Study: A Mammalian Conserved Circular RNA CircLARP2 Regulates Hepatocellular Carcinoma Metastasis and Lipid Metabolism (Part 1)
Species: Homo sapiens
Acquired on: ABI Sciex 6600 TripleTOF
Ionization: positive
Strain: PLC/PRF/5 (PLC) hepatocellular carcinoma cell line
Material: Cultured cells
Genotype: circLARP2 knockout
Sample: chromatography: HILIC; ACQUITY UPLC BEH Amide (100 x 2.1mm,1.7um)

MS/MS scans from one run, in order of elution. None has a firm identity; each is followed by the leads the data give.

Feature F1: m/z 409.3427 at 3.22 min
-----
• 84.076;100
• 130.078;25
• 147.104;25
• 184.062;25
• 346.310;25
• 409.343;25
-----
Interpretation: Ion formula probably C24H45N2O3+. A better scan would help confirm this. The spectrum may be mixed.

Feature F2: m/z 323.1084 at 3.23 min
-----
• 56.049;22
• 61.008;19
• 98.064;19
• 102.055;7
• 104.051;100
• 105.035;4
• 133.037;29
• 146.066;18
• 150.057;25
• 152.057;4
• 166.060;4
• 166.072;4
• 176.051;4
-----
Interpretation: Composition C12H23N2O4S2+; not identified further.

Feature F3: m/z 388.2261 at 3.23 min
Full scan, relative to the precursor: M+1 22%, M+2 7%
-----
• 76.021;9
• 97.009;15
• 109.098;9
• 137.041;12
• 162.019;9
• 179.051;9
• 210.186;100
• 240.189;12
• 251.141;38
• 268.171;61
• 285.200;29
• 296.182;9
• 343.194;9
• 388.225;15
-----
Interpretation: Formula candidates: C18H34N3O4S+ 0.12. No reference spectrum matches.

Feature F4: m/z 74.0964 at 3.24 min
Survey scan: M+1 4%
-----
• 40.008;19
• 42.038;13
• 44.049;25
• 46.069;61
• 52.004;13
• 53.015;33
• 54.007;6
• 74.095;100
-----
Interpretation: Ion formula probably C4H12N+. Some main peaks are unassigned, so the spectrum may be mixed.

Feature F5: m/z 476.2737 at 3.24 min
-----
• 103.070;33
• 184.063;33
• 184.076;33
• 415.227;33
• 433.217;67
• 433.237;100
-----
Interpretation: Ion formula probably C21H44NNaO7P+. Some main peaks are unassigned, so the spectrum may be mixed.

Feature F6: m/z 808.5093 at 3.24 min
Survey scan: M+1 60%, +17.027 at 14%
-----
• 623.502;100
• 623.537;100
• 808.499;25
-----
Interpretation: A weak lead: PS 36:3, C42H76NO10P, [M+Na]+. This ion alone may not settle the call. Confidence 0.66.

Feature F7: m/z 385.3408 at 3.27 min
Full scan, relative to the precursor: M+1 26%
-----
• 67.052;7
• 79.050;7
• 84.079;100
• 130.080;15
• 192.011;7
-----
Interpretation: Composition C22H45N2O3+; not identified further. A better scan would help confirm this.

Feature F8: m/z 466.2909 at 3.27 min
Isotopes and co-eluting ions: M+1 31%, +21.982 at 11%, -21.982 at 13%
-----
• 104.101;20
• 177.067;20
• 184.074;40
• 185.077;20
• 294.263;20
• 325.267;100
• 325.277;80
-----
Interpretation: Ion formula probably C22H45NO7P+. Likely class: Glycerophospholipids. A better scan would help confirm this. Confidence 0.74.

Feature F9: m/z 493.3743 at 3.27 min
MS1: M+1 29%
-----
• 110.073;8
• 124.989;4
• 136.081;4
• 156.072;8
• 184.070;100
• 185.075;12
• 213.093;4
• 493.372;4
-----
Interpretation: Ion formula probably C25H54N2O5P+. Some main peaks are unassigned, so the spectrum may be mixed.

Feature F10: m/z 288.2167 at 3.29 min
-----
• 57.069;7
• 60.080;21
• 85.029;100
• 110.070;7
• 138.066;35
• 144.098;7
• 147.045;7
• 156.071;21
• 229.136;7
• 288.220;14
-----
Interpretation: Composition C15H30NO4+; not identified further. Likely class: Fatty Acyls. A better scan would help confirm this. Confidence 0.96.

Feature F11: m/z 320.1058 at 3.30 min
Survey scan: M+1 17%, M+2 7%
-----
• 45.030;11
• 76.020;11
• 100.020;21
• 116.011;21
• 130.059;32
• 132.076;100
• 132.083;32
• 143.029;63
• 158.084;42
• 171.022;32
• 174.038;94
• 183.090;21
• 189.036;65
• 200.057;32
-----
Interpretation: Ion C15H18N3O3S+, likely [M+H]+ of C15H17N3O3S; structure open. Confidence 0.82.
Chance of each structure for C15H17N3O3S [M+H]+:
- O=C(O)CNC(=O)C1CSC(Cc2c[nH]c3ccccc23)N1 (in silico), p=22%
- something else, p=78%

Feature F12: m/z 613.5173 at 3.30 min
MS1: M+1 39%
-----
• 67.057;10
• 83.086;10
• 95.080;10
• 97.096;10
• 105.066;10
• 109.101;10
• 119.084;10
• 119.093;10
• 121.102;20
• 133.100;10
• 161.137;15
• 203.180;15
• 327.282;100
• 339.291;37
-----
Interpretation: Low-mass fragments fit 121.102 C9H13+, 83.086 C6H11+. No formula scored well. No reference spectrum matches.

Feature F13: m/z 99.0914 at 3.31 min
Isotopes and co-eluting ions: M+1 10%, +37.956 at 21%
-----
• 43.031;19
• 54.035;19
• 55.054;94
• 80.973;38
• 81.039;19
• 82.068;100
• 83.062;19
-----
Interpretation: Precursor loses C2H7N to 54.035. Low-mass fragments fit 83.062 C4H7N2+, 55.054 C4H7+, 54.035 C3H4N+. No formula scored well. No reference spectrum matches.

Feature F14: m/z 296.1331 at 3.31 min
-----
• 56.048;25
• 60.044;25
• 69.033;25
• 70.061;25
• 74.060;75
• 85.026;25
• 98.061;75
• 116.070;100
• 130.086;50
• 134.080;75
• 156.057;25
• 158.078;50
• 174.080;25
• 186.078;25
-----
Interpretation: Precursor loses C6H10O5 to 134.080, C6H12O6 to 116.070. Low-mass fragments fit 134.080 C5H12NO3+, 116.070 C5H10NO2+, 98.061 C5H8NO+, 74.060 C3H8NO+, 60.044 C2H6NO+. No formula scored well. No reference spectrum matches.

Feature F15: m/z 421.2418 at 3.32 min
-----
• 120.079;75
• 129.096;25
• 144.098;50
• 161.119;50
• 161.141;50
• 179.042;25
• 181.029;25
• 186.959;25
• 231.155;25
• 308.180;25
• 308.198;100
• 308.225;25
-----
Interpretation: Ion C21H33N4O5+, likely [M+H]+ of C21H32N4O5; structure open. Likely class: Polypeptides. A better scan would help confirm this. Confidence 0.93. The spectrum may be mixed.
Chance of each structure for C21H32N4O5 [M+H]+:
- COC(=O)C(CCCCN)NC(=O)C(Cc1ccccc1)NC(=O)C(C)NC(C)=O (in silico), p=19%
- something else, p=81%

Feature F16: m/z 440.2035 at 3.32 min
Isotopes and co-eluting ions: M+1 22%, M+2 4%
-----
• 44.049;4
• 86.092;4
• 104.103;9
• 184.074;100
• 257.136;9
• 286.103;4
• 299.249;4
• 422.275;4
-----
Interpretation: Formula candidates: C21H34N3O3S2+ 0.10. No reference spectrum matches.

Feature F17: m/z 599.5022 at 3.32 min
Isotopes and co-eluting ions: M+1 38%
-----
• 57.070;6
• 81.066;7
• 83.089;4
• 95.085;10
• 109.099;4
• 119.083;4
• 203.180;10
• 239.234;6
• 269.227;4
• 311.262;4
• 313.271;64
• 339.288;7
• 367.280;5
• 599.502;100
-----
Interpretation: Ion formula probably C37H68NaO4+. This ion alone may not settle the call. Confidence 0.81.

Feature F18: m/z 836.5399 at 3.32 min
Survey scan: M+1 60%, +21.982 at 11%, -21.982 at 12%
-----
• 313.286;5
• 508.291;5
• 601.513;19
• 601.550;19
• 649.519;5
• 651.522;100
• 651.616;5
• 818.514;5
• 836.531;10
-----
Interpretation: Ion formula probably C46H79NO10P+. A better scan would help confirm this. Confidence 0.81.

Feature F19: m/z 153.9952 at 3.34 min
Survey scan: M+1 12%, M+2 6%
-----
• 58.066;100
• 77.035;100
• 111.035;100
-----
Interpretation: Ion formula probably C6H4NO2S+. Possibly formed in the source. Some main peaks are unassigned, so the spectrum may be mixed.

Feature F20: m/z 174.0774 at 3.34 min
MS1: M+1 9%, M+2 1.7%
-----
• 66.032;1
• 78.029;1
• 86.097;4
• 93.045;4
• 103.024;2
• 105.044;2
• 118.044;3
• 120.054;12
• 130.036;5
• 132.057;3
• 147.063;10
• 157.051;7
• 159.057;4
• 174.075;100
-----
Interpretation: Precursor loses NH3 to 157.051. Low-mass fragments fit 86.097 C5H12N+. Commonly read as 86.097 (leucine or isoleucine immonium), though other structures fit. No formula scored well. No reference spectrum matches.

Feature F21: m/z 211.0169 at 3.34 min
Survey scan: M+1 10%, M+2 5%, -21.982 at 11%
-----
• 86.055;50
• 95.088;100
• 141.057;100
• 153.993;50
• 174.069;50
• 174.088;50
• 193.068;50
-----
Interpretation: Composition C8H7N2O3S+; not identified further. This ion alone may not settle the call. Some main peaks are unassigned, so the spectrum may be mixed.

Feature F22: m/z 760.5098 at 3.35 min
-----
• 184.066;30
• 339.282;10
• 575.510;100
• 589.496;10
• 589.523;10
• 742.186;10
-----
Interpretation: Ion C40H75NO10P+, likely [M+H]+ of C40H74NO10P; structure open. Confidence 0.80. The spectrum may be mixed.

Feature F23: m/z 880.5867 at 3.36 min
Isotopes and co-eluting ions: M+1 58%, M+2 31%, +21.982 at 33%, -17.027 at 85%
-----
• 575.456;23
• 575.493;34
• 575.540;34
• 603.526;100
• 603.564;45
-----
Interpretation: Ion formula probably C45H87NO13P+. A better scan would help confirm this. Confidence 0.70.

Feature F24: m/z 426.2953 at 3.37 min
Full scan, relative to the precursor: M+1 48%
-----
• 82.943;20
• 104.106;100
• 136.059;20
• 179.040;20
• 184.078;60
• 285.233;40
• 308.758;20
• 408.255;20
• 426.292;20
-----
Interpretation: Likely the lipid LPC O-12:0 (C20H44NO6P, [M+H]+).

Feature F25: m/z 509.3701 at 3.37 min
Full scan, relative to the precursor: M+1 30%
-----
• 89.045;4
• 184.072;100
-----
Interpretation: A weak lead: SM 20:0;O2, C25H53N2O6P, [M+H]+. A better scan would help confirm this. Confidence 0.61.

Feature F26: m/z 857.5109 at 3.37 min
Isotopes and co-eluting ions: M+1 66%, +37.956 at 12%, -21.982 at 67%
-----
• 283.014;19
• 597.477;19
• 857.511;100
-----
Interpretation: Ion formula probably C43H79NaO13P+. A better scan would help confirm this. Confidence 0.70.

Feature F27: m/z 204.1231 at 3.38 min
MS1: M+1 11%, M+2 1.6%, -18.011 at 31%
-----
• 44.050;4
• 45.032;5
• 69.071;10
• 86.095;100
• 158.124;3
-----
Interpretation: Composition C9H18NO4+; not identified further. A better scan would help confirm this. Some main peaks are unassigned, so the spectrum may be mixed.

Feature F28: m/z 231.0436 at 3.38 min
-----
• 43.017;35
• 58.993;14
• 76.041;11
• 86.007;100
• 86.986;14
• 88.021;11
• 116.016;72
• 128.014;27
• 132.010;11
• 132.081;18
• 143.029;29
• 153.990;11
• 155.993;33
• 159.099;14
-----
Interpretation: Low-mass fragments fit 43.017 C2H3O+. No formula scored well. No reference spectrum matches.

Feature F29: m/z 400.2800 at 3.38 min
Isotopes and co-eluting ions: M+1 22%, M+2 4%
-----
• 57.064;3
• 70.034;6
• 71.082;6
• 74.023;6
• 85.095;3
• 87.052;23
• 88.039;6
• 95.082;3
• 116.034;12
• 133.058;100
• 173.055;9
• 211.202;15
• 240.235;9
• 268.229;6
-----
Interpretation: Ion formula probably C20H38N3O5+. A better scan would help confirm this. Some main peaks are unassigned, so the spectrum may be mixed.
